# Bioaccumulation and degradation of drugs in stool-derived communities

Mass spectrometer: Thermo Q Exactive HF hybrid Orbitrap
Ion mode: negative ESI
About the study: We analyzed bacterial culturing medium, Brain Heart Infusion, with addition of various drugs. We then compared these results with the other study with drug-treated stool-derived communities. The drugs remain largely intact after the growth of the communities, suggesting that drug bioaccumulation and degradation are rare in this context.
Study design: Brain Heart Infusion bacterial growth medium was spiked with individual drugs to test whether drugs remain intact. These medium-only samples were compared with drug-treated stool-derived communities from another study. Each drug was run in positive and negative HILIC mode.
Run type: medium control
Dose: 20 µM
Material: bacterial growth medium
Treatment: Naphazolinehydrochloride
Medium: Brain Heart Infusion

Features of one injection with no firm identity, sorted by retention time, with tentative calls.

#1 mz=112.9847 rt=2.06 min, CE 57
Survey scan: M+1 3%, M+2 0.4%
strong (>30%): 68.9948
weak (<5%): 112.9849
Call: Likely Trifluoroacetic acid, O=C(O)C(F)(F)F (C2HF3O2, [M-H]-). This scan alone may not settle the call. Estimated probability 0.77.
Candidates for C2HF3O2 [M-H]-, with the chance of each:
Trifluoroacetic acid, O=C(O)C(F)(F)F, p=0.77
not listed, p=0.23
Fragment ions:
68.9948: CF3- (loss of CO2)
112.9849: precursor

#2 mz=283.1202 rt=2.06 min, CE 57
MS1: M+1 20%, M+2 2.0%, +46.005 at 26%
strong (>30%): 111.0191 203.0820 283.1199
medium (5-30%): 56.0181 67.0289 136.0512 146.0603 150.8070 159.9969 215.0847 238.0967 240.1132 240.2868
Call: [M-H]- of C15H16N4O2; probably CYCLO(-HIS-PHE), O=C1NC(Cc2cnc[nH]2)C(=O)NC1Cc1ccccc1 or a near isomer. Estimated probability 0.73.
Candidates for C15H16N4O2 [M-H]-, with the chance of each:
CYCLO(-HIS-PHE), O=C1NC(Cc2cnc[nH]2)C(=O)NC1Cc1ccccc1, p=0.73
not listed, p=0.27
Fragment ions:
67.0289: C3H3N2-
111.0191: C4H3N2O2- (loss of C11H12N2)
136.0512: C6H6N3O- (loss of C9H9NO)
146.0603: C9H8NO- (loss of C6H7N3O)
203.0820: C11H11N2O2- (loss of C4H4N2)
238.0967: C14H12N3O- (loss of CH3NO)
240.1132: C14H14N3O- (loss of HNCO)
283.1199: precursor

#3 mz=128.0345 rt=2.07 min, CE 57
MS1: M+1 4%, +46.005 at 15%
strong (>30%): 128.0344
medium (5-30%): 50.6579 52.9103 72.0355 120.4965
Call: Ion formula probably C5H6NO3-. This scan alone may not settle the call.

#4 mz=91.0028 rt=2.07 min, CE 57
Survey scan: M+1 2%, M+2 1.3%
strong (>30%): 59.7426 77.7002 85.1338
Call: Likely inorganic or metal-containing ion. This scan alone may not settle the call. Estimated probability 0.78.

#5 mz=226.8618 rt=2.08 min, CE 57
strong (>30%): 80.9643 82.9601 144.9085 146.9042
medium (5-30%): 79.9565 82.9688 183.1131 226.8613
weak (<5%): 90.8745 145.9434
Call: Likely inorganic or metal-containing ion. Estimated probability 0.80. The spectrum may be mixed.

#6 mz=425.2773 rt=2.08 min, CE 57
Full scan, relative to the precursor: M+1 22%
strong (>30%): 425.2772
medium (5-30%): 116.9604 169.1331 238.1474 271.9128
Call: Ion formula C21H37N4O5-; adduct and structure open. This scan alone may not settle the call.

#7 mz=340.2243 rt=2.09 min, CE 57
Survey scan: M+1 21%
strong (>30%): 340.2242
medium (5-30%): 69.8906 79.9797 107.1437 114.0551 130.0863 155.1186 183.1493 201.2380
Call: [M-H]- of C17H31N3O4; probably diprotin A, CCC(C)C(N)C(=O)N1CCCC1C(=O)NC(C(=O)O)C(C)CC or a near isomer. Estimated probability 0.81.
Candidates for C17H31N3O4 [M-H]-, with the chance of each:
diprotin A, CCC(C)C(N)C(=O)N1CCCC1C(=O)NC(C(=O)O)C(C)CC, p=0.18
Leu-Pro-Ile, CCC(C)C(NC(=O)C1CCCN1C(=O)C(N)CC(C)C)C(=O)O, p=0.05
not listed, p=0.77
Fragment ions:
114.0551: C5H8NO2-
130.0863: C6H12NO2-
155.1186: C8H15N2O- (loss of C9H15NO3)
183.1493: C10H19N2O- (loss of C7H11NO3)
340.2242: precursor

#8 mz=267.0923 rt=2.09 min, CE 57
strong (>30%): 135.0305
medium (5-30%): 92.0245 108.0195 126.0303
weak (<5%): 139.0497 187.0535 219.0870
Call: Ion formula probably C11H15N4O2S-. Estimated probability 0.58. The spectrum may be mixed.
Candidates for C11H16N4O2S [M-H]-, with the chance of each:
CSCCC1NC(=O)C(Cc2cnc[nH]2)NC1=O (in silico), p=0.14
not listed, p=0.86
Fragment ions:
92.0245: C4H2N3- (loss of C7H13NO2S)
108.0195: C4H2N3O- (loss of C7H13NOS)
126.0303: C4H4N3O2- (loss of C7H11NS)
135.0305: C5H3N4O- (loss of C6H12OS)
187.0535: C7H11N2O2S- (loss of C4H4N2)

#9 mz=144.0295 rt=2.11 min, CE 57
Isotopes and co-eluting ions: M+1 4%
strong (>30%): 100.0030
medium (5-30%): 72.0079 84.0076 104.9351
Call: Ion formula probably C5H6NO4-. Estimated probability 0.83.
Fragment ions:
72.0079: C2H2NO2- (loss of C3H4O2)
84.0076: C3H2NO2- (loss of C2H4O2)
100.0030: C3H2NO3- (loss of C2H4O)

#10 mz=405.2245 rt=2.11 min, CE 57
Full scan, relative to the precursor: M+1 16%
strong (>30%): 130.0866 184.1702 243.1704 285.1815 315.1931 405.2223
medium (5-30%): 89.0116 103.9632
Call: Ion C18H33N2O8-, likely [M-H]- of C18H34N2O8; structure open. Estimated probability 0.80.
Fragment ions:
130.0866: C6H12NO2-
184.1702: C11H22NO-
243.1704: C12H23N2O3- (loss of C6H10O5)
285.1815: C14H25N2O4- (loss of C4H8O4)
315.1931: C15H27N2O5- (loss of C3H6O3)
405.2223: precursor

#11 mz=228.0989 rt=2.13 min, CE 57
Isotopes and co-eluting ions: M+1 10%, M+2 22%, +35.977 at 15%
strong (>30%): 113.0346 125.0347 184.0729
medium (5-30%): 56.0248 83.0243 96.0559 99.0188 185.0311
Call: Ion C9H14N3O4-, likely [M-H]- of C9H15N3O4; structure open. Estimated probability 0.98.
Candidates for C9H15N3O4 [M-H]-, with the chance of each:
3-[5-(1-hydroxyethyl)-3,6-dioxopiperazin-2-yl]propanamide, CC(O)C1NC(=O)C(CCC(N)=O)NC1=O (in silico), p=0.08
CC1NC(=O)CNC(=O)C(C(C)O)NC1=O (in silico), p=0.03
not listed, p=0.89
Fragment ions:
83.0243: C3H3N2O- (loss of C6H11NO3)
96.0559: C4H6N3- (loss of C5H8O4)
99.0188: C3H3N2O2- (loss of C6H11NO2)
113.0346: C4H5N2O2- (loss of C5H9NO2)
125.0347: C5H5N2O2- (loss of C4H9NO2)

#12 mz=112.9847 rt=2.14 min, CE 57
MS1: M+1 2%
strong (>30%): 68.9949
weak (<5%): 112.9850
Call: Likely Trifluoroacetic acid, O=C(O)C(F)(F)F (C2HF3O2, [M-H]-). This scan alone may not settle the call. Estimated probability 0.77.
Candidates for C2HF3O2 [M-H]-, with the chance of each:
Trifluoroacetic acid, O=C(O)C(F)(F)F, p=0.77
not listed, p=0.23
Fragment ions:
68.9949: CF3- (loss of CO2)
112.9850: precursor

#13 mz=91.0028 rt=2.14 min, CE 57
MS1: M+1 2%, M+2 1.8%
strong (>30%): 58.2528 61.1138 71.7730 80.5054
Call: Likely inorganic or metal-containing ion. This scan alone may not settle the call. Estimated probability 0.78.

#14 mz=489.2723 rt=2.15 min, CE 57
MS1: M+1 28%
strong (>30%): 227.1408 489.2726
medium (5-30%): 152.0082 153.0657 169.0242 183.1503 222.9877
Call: Ion C25H37N4O6-, likely [M-H]- of C25H38N4O6; structure open. This scan alone may not settle the call. Estimated probability 0.74.
Candidates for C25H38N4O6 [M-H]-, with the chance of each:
tyrosyl-l-valyl-l-prolyl-l-leucine, CC(C)CC(NC(=O)C1CCCN1C(=O)C(NC(=O)C(N)Cc1ccc(O)cc1)C(C)C)C(=O)O, p=0.11
CC(C)CC(NC(=O)C1CCCN1C(=O)C(NC(=O)C(N)Cc1ccccc1)C(C)(C)O)C(=O)O (in silico), p=0.07
not listed, p=0.82
Fragment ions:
153.0657: C7H9N2O2-
169.0242: C6H5N2O4-
183.1503: C10H19N2O-
489.2726: precursor

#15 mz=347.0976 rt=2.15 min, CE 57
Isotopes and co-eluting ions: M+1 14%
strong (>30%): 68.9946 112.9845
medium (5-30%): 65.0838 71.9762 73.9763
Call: Ion formula probably C13H16N4NaO6-. Another ion of the same compound would help confirm this. Estimated probability 0.75.
Fragment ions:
68.9946: CH2NaO2-
112.9845: C2H2NaO4-
